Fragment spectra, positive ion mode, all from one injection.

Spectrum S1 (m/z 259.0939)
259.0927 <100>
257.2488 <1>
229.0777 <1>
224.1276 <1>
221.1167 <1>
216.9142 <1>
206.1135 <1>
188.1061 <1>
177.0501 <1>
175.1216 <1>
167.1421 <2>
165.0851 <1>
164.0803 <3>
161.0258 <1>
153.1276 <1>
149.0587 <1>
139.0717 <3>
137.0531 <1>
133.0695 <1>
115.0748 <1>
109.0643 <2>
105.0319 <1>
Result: Ion formula C13H16NaO4+; adduct and structure open. Another ion of the same compound would help confirm this. It comes off at 253 s.

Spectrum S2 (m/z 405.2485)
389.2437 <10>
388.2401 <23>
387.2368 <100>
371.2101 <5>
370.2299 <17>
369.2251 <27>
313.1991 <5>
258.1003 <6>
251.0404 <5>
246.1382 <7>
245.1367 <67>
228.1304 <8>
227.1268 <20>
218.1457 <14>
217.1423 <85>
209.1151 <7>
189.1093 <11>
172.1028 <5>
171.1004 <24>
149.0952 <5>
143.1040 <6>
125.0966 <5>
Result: Tentative composition C20H37O8+. It comes off at 245 s.
Peak assignments: 125.0966 C8H13O+; 143.1040 C8H15O2+; 149.0952 C10H13O+; 171.1004 C9H15O3+; 189.1093 C9H17O4+; 209.1151 C12H17O3+; 217.1423 C11H21O4+; 227.1268 C12H19O4+; 245.1367 C12H21O5+; 313.1991 C17H29O5+ (C3H8O3 lost); 369.2251 C20H33O6+ (2 H2O lost); 387.2368 C20H35O7+ (H2O lost)

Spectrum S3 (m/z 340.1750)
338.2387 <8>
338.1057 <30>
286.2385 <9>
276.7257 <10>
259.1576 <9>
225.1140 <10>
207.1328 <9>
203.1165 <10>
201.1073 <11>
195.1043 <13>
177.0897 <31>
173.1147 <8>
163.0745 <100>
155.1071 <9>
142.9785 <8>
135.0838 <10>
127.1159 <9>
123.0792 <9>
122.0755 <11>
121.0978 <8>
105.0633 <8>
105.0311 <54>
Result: Likely formula C17H22O6 ([M+NH4]+, ion C17H26NO6+). This scan alone may not settle the call. It comes off at 286 s.
Peak assignments: 105.0311 C7H5O+; 123.0792 C8H11O+; 155.1071 C9H15O2+; 163.0745 C10H11O2+; 173.1147 C9H17O3+; 177.0897 C11H13O2+

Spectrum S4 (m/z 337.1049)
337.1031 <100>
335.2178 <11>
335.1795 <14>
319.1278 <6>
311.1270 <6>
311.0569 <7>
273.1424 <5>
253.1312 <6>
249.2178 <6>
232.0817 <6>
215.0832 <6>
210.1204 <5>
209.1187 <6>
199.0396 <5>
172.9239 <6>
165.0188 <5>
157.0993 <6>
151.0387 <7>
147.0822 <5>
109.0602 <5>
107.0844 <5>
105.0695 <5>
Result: Tentative composition C18H18NaO5+. Another ion of the same compound would help confirm this. It comes off at 247 s.

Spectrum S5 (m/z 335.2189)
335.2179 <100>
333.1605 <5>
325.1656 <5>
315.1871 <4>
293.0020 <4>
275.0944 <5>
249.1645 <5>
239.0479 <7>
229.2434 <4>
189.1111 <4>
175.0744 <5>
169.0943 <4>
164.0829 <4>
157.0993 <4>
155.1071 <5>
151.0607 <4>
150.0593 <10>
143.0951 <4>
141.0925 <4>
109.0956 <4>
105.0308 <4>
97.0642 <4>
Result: Tentative composition C20H31O4+. This scan alone may not settle the call. It comes off at 280 s.

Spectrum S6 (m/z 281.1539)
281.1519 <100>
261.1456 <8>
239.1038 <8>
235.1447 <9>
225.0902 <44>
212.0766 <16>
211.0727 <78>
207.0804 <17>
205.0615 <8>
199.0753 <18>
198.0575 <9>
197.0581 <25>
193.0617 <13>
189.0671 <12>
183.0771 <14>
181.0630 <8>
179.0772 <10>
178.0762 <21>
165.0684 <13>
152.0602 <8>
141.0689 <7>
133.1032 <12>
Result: Tentative composition C19H21O2+. It comes off at 267 s.
Candidates for C19H20O2 [M+H]+, with the chance of each: 30% 4-O-Methylhonokiol, C=CCc1ccc(O)c(-c2ccc(OC)c(CC=C)c2)c1; 3% 2-(4-methoxy-3-prop-2-enylphenyl)-6-prop-2-enylphenol, C=CCc1cc(-c2cccc(CC=C)c2O)ccc1OC; 3% 4-(4-methoxyphenyl)-2,6-bis(prop-2-enyl)phenol, C=CCc1cc(-c2ccc(OC)cc2)cc(CC=C)c1O; 3% [1,1'-Biphenyl]-4-ol, 2'-methoxy-3,5'-di-2-propenyl-, C=CCc1ccc(OC)c(-c2ccc(O)c(CC=C)c2)c1; 61% not listed
Peak assignments: 141.0689 C11H9+; 165.0684 C13H9+; 181.0630 C13H9O+; 193.0617 C14H9O+ (C5H12O lost); 197.0581 C13H9O2+ (C6H12 lost); 199.0753 C13H11O2+ (C6H10 lost); 207.0804 C15H11O+ (C4H10O lost); 211.0727 C14H11O2+ (C5H10 lost); 225.0902 C15H13O2+ (C4H8 lost); 235.1447 C18H19+ (CH2O2 lost); 239.1038 C16H15O2+ (C3H6 lost); 281.1519 C19H21O2+ (precursor)

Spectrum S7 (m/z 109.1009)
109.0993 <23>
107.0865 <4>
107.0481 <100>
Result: Tentative composition C8H13+. This scan alone may not settle the call. Much of the strong signal is not assigned to this ion. It comes off at 257 s.

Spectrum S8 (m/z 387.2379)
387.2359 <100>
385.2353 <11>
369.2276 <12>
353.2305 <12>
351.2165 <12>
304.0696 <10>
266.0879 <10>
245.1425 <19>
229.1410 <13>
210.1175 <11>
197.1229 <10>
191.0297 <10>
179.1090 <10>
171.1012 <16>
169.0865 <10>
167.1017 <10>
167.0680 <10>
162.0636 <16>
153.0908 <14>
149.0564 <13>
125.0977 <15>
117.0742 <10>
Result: Ion formula C20H35O7+; adduct and structure open. Another ion of the same compound would help confirm this. It comes off at 245 s.

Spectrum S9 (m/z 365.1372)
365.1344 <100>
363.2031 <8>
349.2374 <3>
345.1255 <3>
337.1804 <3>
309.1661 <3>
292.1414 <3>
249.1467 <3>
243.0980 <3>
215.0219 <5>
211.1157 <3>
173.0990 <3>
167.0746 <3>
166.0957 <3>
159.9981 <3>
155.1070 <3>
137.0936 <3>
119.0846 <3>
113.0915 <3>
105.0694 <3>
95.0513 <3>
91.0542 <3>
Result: Ion formula C20H22NaO5+; adduct and structure open. Another ion of the same compound would help confirm this. It comes off at 251 s.

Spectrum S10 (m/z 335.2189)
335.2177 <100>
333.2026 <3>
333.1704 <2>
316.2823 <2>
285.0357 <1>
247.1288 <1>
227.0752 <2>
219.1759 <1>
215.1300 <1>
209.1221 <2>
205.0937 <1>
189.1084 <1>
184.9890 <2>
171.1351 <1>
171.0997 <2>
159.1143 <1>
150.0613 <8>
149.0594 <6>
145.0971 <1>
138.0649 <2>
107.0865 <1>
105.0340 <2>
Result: Tentative composition C20H31O4+. This scan alone may not settle the call. It comes off at 289 s.

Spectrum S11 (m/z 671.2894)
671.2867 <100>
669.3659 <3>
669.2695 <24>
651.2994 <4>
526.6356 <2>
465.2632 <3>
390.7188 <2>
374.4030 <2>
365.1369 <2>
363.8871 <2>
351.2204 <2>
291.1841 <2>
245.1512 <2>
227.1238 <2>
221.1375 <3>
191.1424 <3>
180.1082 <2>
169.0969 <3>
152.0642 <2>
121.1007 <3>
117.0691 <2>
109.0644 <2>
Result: Ion formula C30H48NaO15+; adduct and structure open. Another ion of the same compound would help confirm this. It comes off at 287 s.

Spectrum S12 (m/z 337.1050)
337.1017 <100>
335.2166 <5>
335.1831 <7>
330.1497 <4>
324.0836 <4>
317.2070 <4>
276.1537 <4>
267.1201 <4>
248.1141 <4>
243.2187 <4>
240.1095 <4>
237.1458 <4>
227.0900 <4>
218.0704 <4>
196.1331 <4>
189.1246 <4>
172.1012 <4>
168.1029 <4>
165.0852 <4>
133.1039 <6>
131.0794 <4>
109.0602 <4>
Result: Tentative composition C18H18NaO5+. Another ion of the same compound would help confirm this. It comes off at 264 s.

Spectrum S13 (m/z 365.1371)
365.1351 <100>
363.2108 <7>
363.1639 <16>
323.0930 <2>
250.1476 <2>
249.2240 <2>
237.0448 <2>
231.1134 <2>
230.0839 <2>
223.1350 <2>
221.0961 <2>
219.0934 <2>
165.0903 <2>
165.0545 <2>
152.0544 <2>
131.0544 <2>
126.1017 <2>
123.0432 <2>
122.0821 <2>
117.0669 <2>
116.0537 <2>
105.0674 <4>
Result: Tentative composition C20H22NaO5+. Another ion of the same compound would help confirm this. It comes off at 263 s.

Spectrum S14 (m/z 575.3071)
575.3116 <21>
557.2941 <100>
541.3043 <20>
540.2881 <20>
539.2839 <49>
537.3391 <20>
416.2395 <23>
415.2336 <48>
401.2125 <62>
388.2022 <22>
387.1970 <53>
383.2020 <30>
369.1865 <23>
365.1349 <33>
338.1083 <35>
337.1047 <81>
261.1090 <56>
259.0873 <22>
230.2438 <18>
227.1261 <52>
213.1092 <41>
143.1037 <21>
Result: Tentative composition C28H47O12+. It comes off at 291 s.
Peak assignments: 213.1092 C11H17O4+; 227.1261 C12H19O4+; 261.1090 C15H17O4+; 369.1865 C19H29O7+; 383.2020 C20H31O7+; 387.1970 C19H31O8+; 401.2125 C20H33O8+; 415.2336 C21H35O8+; 539.2839 C28H43O10+ (2 H2O lost); 557.2941 C28H45O11+ (H2O lost)

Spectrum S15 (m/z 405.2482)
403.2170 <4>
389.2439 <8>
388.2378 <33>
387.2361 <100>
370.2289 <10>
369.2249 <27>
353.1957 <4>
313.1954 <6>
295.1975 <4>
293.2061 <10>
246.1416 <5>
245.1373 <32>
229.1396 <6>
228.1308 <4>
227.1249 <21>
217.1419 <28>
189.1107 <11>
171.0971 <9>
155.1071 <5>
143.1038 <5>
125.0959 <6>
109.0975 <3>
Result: Tentative composition C20H37O8+. It comes off at 249 s.
Peak assignments: 125.0959 C8H13O+; 155.1071 C9H15O2+; 189.1107 C9H17O4+; 217.1419 C11H21O4+; 227.1249 C12H19O4+; 229.1396 C12H21O4+; 245.1373 C12H21O5+; 293.2061 C18H29O3+; 369.2249 C20H33O6+ (2 H2O lost); 387.2361 C20H35O7+ (H2O lost)

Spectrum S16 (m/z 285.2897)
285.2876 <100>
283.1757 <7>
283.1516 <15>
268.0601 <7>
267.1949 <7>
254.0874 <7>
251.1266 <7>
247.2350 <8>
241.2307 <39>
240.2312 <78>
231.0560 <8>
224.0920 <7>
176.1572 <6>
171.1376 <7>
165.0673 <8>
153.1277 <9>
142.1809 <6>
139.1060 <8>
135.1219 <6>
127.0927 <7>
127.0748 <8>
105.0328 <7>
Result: Tentative composition C17H37N2O+. This scan alone may not settle the call. It comes off at 273 s.

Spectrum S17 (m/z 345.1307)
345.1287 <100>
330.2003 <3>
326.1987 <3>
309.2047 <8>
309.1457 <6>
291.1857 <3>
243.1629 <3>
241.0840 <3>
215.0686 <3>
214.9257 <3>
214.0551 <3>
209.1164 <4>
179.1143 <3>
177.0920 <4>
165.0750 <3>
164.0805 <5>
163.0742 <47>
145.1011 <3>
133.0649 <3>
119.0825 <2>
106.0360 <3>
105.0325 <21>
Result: Tentative composition C19H21O6+. This scan alone may not settle the call. It comes off at 285 s.
Peak assignments: 105.0325 C7H5O+; 133.0649 C9H9O+; 145.1011 C11H13+; 163.0742 C10H11O2+; 165.0750 C6H13O5+; 177.0920 C11H13O2+; 209.1164 C12H17O3+; 215.0686 C13H11O3+; 241.0840 C15H13O3+; 345.1287 C19H21O6+ (precursor)

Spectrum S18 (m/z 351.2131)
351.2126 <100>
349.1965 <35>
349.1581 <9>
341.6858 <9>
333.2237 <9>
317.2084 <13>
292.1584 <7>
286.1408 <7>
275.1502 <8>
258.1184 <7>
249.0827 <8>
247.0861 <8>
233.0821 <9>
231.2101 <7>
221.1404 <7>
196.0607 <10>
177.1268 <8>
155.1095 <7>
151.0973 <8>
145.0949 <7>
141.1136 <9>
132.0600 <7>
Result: Tentative composition C18H32NaO5+. Another ion of the same compound would help confirm this. It comes off at 266 s.

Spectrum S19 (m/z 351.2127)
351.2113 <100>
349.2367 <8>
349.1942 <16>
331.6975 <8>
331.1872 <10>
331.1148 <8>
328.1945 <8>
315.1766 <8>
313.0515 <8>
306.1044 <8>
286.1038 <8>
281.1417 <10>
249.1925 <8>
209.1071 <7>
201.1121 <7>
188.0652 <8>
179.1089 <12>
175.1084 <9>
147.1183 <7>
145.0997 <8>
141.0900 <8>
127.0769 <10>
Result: Tentative composition C18H32NaO5+. Another ion of the same compound would help confirm this. It comes off at 265 s.

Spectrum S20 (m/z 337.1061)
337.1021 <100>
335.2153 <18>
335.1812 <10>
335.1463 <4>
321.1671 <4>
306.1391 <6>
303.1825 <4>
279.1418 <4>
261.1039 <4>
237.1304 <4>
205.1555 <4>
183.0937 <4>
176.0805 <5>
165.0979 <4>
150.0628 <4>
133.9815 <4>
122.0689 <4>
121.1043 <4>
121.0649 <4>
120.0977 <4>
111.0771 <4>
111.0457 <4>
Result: Tentative composition C18H18NaO5+. Another ion of the same compound would help confirm this. It comes off at 250 s.

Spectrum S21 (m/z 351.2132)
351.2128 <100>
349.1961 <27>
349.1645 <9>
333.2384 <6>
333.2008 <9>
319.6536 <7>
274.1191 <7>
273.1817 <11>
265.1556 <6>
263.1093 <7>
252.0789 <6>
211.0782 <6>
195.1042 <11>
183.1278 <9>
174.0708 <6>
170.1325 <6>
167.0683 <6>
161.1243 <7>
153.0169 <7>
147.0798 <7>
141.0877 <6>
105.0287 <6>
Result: Tentative composition C18H32NaO5+. Another ion of the same compound would help confirm this. It comes off at 262 s.

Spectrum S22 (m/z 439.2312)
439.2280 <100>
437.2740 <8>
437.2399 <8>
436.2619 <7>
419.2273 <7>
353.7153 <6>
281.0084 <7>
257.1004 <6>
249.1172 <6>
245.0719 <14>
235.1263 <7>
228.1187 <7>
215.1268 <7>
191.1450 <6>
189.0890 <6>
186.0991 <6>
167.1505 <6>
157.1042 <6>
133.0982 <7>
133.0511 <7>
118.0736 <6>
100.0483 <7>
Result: Tentative composition C21H36NaO8+. Another ion of the same compound would help confirm this. It comes off at 278 s.

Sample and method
Species: Homo sapiens
MS platform: maXis
Material: skin swab
Project: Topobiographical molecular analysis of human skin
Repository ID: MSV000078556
